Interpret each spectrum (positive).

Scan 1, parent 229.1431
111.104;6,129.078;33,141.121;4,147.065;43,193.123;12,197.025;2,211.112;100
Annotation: The ion is C12H21O4+. A better scan would help confirm this. Some main peaks are unassigned, so the spectrum may be mixed. Elutes at 0.7 min.

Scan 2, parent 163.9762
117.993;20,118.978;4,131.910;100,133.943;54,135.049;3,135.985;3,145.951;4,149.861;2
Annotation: Likely inorganic or metal-containing ion. Elutes at 0.7 min.

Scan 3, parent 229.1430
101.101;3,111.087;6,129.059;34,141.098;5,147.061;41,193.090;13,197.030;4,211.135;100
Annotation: Ion formula probably C12H21O4+. A better scan would help confirm this. Elutes at 0.7 min.

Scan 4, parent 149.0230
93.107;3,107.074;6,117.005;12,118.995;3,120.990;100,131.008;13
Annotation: Ion formula probably C8H5O3+. A better scan would help confirm this. Some main peaks are unassigned, so the spectrum may be mixed. Elutes at 0.7 min.

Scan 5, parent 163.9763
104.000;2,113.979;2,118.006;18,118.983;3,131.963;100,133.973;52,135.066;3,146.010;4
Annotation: Likely inorganic or metal-containing ion. A better scan would help confirm this. Elutes at 0.7 min.

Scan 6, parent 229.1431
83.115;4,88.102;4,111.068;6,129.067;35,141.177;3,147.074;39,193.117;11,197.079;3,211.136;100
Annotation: Likely formula C12H20O4 ([M+H]+, ion C12H21O4+). Elutes at 0.7 min.

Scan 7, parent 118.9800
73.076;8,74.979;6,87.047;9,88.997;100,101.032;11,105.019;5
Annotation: Likely inorganic or metal-containing ion. A better scan would help confirm this. Elutes at 0.7 min.

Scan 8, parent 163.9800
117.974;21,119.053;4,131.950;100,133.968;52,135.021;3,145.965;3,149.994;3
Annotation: Likely inorganic or metal-containing ion. Elutes at 0.7 min.

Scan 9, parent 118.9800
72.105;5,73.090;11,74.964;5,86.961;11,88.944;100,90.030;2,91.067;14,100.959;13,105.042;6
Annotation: Likely inorganic or metal-containing ion. A better scan would help confirm this. Elutes at 0.7 min.

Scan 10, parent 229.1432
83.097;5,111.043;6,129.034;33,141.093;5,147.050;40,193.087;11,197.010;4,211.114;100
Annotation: Ion formula probably C12H21O4+. A better scan would help confirm this. Some main peaks are unassigned, so the spectrum may be mixed. Elutes at 0.7 min.

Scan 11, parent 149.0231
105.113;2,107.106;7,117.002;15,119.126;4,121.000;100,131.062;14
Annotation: Ion formula probably C8H5O3+. A better scan would help confirm this. Some main peaks are unassigned, so the spectrum may be mixed. Elutes at 0.7 min.

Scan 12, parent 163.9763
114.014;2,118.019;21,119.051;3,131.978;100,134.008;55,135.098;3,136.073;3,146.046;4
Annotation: Likely inorganic or metal-containing ion. A better scan would help confirm this. Elutes at 0.7 min.

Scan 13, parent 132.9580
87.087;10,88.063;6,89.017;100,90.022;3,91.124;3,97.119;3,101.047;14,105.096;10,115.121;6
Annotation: Likely inorganic or metal-containing ion. A better scan would help confirm this. Elutes at 0.7 min.

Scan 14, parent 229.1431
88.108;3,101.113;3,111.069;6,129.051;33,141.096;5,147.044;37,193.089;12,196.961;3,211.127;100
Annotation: The ion is C12H21O4+. A better scan would help confirm this. Some main peaks are unassigned, so the spectrum may be mixed. Elutes at 0.7 min.

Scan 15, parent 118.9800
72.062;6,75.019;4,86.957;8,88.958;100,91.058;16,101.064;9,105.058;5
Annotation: Likely inorganic or metal-containing ion. A better scan would help confirm this. Elutes at 0.7 min.

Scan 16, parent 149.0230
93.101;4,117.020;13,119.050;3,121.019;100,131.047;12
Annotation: Ion formula probably C8H5O3+. A better scan would help confirm this. Some main peaks are unassigned, so the spectrum may be mixed. Elutes at 0.7 min.

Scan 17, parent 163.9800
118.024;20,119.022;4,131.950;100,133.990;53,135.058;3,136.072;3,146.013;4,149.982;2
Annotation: Likely iron adduct ion: FeC6H6NO+. A better scan would help confirm this. Elutes at 0.7 min.

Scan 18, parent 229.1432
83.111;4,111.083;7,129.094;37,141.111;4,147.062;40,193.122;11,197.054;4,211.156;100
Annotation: The ion is C12H21O4+. A better scan would help confirm this. Some main peaks are unassigned, so the spectrum may be mixed. Elutes at 0.7 min.

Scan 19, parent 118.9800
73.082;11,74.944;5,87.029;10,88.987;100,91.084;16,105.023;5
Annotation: Likely inorganic or metal-containing ion. A better scan would help confirm this. Elutes at 0.8 min.

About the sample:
Species: Homo sapiens
Instrument: LTQ Orbitrap Velos (Thermo Scientific)
Preparation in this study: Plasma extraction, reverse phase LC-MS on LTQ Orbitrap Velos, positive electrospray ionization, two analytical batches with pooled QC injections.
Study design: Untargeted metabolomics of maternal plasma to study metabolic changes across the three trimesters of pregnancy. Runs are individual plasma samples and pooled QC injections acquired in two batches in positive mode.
Material: maternal plasma
Project: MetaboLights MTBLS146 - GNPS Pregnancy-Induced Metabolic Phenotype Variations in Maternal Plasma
